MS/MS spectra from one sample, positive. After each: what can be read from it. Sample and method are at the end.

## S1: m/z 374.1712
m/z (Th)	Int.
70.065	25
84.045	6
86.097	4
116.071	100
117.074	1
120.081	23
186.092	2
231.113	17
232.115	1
[M+H]+ of C19H23N3O5; a weak lead is O=C1CCC(C(=O)NC(Cc2ccccc2)C(=O)N2CCCC2C(=O)O)N1 or something close to it. Estimated probability 0.62. Retention time: 180 s.
Candidates, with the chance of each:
0.62 O=C1CCC(C(=O)NC(Cc2ccccc2)C(=O)N2CCCC2C(=O)O)N1 as [M+H]+
0.08 Glu-Phe-Pro, NC(CCC(=O)O)C(=O)NC(Cc1ccccc1)C(=O)N1CCCC1C(=O)O as [M+H-H2O]+
0.30 something else
Peaks:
231.113 C13H15N2O2+ (loss of C6H9NO3)
120.081 C8H10N+
116.071 C5H10NO2+
84.045 C4H6NO+
70.065 C4H8N+

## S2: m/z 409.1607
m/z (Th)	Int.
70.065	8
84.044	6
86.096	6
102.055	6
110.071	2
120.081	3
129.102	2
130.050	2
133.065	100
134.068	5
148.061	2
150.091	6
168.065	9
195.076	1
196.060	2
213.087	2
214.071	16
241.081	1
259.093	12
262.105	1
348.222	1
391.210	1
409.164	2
By mass alone: 168.065 C8H10NO3+, 150.091 C9H12NO+, 102.055 C4H8NO2+, 86.096 C5H12N+, 84.044 C4H6NO+, 70.065 C4H8N+. Formula candidates: C19H25N2O8+ (97% of fragment height). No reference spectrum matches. Retention time: 189 s.

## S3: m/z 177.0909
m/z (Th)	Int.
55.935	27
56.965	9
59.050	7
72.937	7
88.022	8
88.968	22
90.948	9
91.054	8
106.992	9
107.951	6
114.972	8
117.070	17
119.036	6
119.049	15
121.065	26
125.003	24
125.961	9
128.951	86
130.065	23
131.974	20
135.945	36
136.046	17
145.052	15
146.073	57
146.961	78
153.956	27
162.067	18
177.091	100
Tentative composition C11H13O2+. Some main peaks are unassigned, so the spectrum may be mixed. Retention time: 190 s.

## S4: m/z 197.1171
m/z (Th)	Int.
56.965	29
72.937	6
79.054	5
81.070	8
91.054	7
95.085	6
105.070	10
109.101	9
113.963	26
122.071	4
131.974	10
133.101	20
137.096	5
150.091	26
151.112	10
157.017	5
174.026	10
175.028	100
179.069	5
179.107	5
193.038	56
Ion formula C11H17O3+; adduct and structure open. Another ion of the same compound would help confirm this. Some main peaks are unassigned, so the spectrum may be mixed. Retention time: 191 s.

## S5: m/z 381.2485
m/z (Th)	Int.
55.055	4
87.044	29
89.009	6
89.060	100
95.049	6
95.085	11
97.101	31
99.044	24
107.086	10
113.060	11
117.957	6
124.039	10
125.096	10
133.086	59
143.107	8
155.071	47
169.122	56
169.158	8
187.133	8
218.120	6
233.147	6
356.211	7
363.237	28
Formula candidates: C18H37O8+ (88% of fragment height); C19H33N4O4+ (85% of fragment height). Top candidate: [M+H]+ of C18H36O8. Assuming C18H37O8+: assigned ions: 363.237 C18H35O7+, 187.133 C10H19O3+, 169.158 C11H21O+, 169.122 C10H17O2+, 155.071 C8H11O3+, 143.107 C8H15O2+, 133.086 C6H13O3+, 125.096 C8H13O+, 113.060 C6H9O2+, 107.086 C8H11+, 99.044 C5H7O2+, 97.101 C7H13+, 95.085 C7H11+, 95.049 C6H7O+, 89.060 C4H9O2+, 87.044 C4H7O2+, 55.055 C4H7+. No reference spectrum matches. Retention time: 217 s.

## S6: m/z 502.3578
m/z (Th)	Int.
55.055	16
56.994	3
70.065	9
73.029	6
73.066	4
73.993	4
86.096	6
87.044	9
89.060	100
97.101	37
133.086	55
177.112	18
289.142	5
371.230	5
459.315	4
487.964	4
Ion C23H52NO10+, likely [M+NH4]+ of C23H48O10; structure open. Estimated probability 0.86. Retention time: 219 s.
Candidates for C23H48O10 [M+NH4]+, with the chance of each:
0.09 CC(CO)OCC(C)OCC(C)OCC(C)OCC(C)OCCOCCOCCOCCO (in silico)
0.08 CC(O)COC(C)COC(C)COC(C)COC(C)COCCOCCOCCOCCO (in silico)
0.83 something else
Peaks:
177.112 C8H17O4+
133.086 C6H13O3+
97.101 C7H13+
89.060 C4H9O2+
87.044 C4H7O2+
73.029 C3H5O2+
55.055 C4H7+

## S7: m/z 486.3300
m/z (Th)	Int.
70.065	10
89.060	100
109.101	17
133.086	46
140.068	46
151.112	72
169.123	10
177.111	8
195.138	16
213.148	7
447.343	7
By mass alone: 169.123 C10H17O2+, 151.112 C10H15O+, 133.086 C6H13O3+, 109.101 C8H13+, 89.060 C4H9O2+, 70.065 C4H8N+. Possible markers: 133.086 (polyethylene glycol unit), 89.060 (polyethylene glycol unit). No confident formula. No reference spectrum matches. Retention time: 219 s.

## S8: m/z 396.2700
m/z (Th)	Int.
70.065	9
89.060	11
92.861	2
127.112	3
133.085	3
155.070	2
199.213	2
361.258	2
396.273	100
By mass alone: 127.112 C8H15O+, 89.060 C4H9O2+, 70.065 C4H8N+. Possible markers: 89.060 (polyethylene glycol unit), 70.065 (proline immonium). No confident formula. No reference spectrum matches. Retention time: 223 s.

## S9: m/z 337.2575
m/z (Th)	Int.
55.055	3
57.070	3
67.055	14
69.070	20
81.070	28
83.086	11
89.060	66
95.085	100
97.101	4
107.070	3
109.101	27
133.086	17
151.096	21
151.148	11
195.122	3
Formula candidates: C17H37O6+ (100% of fragment height). Top candidate: [M+H]+ of C17H36O6. Assuming C17H37O6+: fragments: 151.148 C11H19+, 151.096 C6H15O4+, 133.086 C6H13O3+, 109.101 C8H13+, 95.085 C7H11+, 89.060 C4H9O2+, 83.086 C6H11+, 81.070 C6H9+, 69.070 C5H9+, 67.055 C5H7+. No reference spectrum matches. Retention time: 233 s.

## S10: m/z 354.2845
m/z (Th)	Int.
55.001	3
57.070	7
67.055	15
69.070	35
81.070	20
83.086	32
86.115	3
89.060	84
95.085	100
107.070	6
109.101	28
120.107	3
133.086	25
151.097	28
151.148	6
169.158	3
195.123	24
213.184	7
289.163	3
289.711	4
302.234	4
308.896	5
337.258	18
Tentative composition C17H40NO6+. Estimated probability 0.67. Retention time: 233 s.
Peaks:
337.258 C17H37O6+ (loss of NH3)
195.123 C8H19O5+ (loss of C9H21NO)
151.148 C11H19+
151.097 C6H15O4+
133.086 C6H13O3+
109.101 C8H13+
107.070 C4H11O3+
95.085 C7H11+
89.060 C4H9O2+
83.086 C6H11+
81.070 C6H9+
69.070 C5H9+
67.055 C5H7+
57.070 C4H9+

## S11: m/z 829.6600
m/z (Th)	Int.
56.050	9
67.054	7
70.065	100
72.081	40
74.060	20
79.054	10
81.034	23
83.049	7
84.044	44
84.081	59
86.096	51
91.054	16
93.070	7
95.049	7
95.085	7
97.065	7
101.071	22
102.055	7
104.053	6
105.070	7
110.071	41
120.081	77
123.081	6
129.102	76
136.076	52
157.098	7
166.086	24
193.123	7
By mass alone: 136.076 C8H10NO+, 129.102 C6H13N2O+, 123.081 C8H11O+, 120.081 C8H10N+, 110.071 C5H8N3+, 105.070 C8H9+, 102.055 C4H8NO2+, 101.071 C4H9N2O+, 97.065 C6H9O+, 95.085 C7H11+, 95.049 C6H7O+, 93.070 C7H9+, 91.054 C7H7+, 86.096 C5H12N+, 84.081 C5H10N+, 84.044 C4H6NO+, 83.049 C5H7O+, 81.034 C5H5O+, 79.054 C6H7+, 74.060 C3H8NO+, 72.081 C4H10N+, 70.065 C4H8N+, 67.054 C5H7+, 56.050 C3H6N+. Possible markers: 136.076 (tyrosine immonium), 120.081 (phenylalanine immonium), 110.071 (histidine immonium). No confident formula. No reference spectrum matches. Retention time: 235 s.

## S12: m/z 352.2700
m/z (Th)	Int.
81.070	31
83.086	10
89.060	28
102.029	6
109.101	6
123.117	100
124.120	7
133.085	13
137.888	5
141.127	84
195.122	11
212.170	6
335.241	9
Formula candidates: C17H38NO6+ (82% of fragment height). Top candidate: [M+NH4]+ of C17H34O6. Assuming C17H38NO6+: assigned ions: 335.241 C17H35O6+, 195.122 C8H19O5+, 141.127 C9H17O+, 133.085 C6H13O3+, 123.117 C9H15+, 109.101 C8H13+, 89.060 C4H9O2+, 83.086 C6H11+, 81.070 C6H9+. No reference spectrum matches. Retention time: 236 s.

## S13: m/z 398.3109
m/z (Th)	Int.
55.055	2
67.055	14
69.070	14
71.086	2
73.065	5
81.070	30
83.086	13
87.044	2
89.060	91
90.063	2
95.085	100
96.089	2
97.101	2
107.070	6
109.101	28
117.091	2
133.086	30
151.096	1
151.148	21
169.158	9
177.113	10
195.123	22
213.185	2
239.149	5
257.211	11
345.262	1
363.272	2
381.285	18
Losses from the precursor: NH3 to 381.285. By mass alone: 151.148 C11H19+, 133.086 C6H13O3+, 109.101 C8H13+, 107.070 C4H11O3+, 95.085 C7H11+, 89.060 C4H9O2+, 83.086 C6H11+, 81.070 C6H9+, 69.070 C5H9+, 67.055 C5H7+. Possible markers: 133.086 (polyethylene glycol unit), 89.060 (polyethylene glycol unit). No confident formula. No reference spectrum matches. Retention time: 237 s.

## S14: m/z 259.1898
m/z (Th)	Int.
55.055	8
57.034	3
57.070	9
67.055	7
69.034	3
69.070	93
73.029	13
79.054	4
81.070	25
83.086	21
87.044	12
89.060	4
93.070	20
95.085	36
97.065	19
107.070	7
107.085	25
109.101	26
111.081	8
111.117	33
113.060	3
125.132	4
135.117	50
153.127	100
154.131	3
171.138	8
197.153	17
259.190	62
Tentative composition C14H27O4+. Estimated probability 0.54. Retention time: 238 s.
Peaks:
259.190 precursor
197.153 C12H21O2+ (loss of C2H6O2)
171.138 C10H19O2+ (loss of C4H8O2)
153.127 C10H17O+ (loss of C4H10O3)
135.117 C10H15+ (loss of C4H12O4)
111.117 C8H15+ (loss of C6H12O4)
111.081 C7H11O+ (loss of C7H16O3)
109.101 C8H13+ (loss of C6H14O4)
107.085 C8H11+ (loss of C6H16O4)
107.070 C4H11O3+ (loss of C10H16O)
97.065 C6H9O+ (loss of C8H18O3)
95.085 C7H11+ (loss of C7H16O4)
93.070 C7H9+ (loss of C7H18O4)
87.044 C4H7O2+ (loss of C10H20O2)
83.086 C6H11+ (loss of C8H16O4)
81.070 C6H9+ (loss of C8H18O4)
79.054 C6H7+ (loss of C8H20O4)
73.029 C3H5O2+ (loss of C11H22O2)
69.070 C5H9+ (loss of C9H18O4)
67.055 C5H7+ (loss of C9H20O4)
57.070 C4H9+
55.055 C4H7+

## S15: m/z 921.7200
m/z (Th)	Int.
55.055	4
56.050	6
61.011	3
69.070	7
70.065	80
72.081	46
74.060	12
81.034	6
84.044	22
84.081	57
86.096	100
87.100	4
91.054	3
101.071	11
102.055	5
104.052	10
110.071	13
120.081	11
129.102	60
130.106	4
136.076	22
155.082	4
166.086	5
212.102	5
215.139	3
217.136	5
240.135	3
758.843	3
By mass alone: 136.076 C8H10NO+, 129.102 C6H13N2O+, 120.081 C8H10N+, 110.071 C5H8N3+, 102.055 C4H8NO2+, 101.071 C4H9N2O+, 86.096 C5H12N+, 84.081 C5H10N+, 84.044 C4H6NO+, 81.034 C5H5O+, 74.060 C3H8NO+, 72.081 C4H10N+, 70.065 C4H8N+, 69.070 C5H9+, 56.050 C3H6N+. Possible markers: 136.076 (tyrosine immonium), 86.096 (leucine or isoleucine immonium), 84.081 (lysine or pipecolate immonium). No confident formula. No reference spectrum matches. Retention time: 242 s.

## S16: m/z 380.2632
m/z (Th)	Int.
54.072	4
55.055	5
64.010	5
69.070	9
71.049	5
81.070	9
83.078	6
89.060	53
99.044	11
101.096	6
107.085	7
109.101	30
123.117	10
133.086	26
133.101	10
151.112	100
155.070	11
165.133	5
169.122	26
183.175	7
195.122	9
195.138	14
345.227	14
Tentative composition C18H38NO7+. Another ion of the same compound would help confirm this. Estimated probability 0.65. Retention time: 243 s.
Peaks:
345.227 C18H33O6+ (loss of H2O + NH3)
195.138 C12H19O2+ (loss of C6H19NO5)
195.122 C8H19O5+ (loss of C10H19NO2)
183.175 C12H23O+ (loss of C6H15NO6)
169.122 C10H17O2+
155.070 C8H11O3+
151.112 C10H15O+
133.101 C10H13+
133.086 C6H13O3+
123.117 C9H15+
109.101 C8H13+
107.085 C8H11+
101.096 C6H13O+
99.044 C5H7O2+
89.060 C4H9O2+
81.070 C6H9+
71.049 C4H7O+
69.070 C5H9+
55.055 C4H7+

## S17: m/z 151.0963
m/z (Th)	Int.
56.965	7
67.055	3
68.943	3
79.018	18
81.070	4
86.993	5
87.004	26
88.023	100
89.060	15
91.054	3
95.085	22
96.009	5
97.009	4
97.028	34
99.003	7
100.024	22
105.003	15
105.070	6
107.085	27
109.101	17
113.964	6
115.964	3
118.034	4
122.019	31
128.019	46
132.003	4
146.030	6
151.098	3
Ion C6H15O4+, likely [M+H]+ of C6H14O4; structure open. Some main peaks are unassigned, so the spectrum may be mixed. Retention time: 243 s.

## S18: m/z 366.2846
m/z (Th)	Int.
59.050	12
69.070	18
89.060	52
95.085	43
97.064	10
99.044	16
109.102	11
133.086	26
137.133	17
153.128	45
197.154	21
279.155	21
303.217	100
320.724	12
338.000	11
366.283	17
Formula candidates: C18H40NO6+ (79% of fragment height). Top candidate: [M+NH4]+ of C18H36O6. Assuming C18H40NO6+: fragment formulas: 303.217 C16H31O5+, 197.154 C12H21O2+, 153.128 C10H17O+, 137.133 C10H17+, 133.086 C6H13O3+, 109.102 C8H13+, 99.044 C5H7O2+, 97.064 C6H9O+, 95.085 C7H11+, 89.060 C4H9O2+, 69.070 C5H9+, 59.050 C3H7O+. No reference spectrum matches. Retention time: 245 s.

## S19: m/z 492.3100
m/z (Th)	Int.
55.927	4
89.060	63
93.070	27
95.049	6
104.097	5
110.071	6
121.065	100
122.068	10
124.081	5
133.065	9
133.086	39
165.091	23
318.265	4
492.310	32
By mass alone: 133.086 C6H13O3+, 121.065 C8H9O+, 110.071 C5H8N3+, 95.049 C6H7O+, 93.070 C7H9+, 89.060 C4H9O2+. Possible markers: 133.086 (polyethylene glycol unit), 89.060 (polyethylene glycol unit). No confident formula. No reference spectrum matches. Retention time: 246 s.

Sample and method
Species: Homo sapiens
Acquired on: Q Exactive
Preparation in this study: C18 reversed-phase UHPLC, positive mode, Thermo Q-Exactive; 5 µL injection.
Time: 19:00
Method: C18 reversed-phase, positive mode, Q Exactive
Data set: SEED - - part 1 Jan 2018
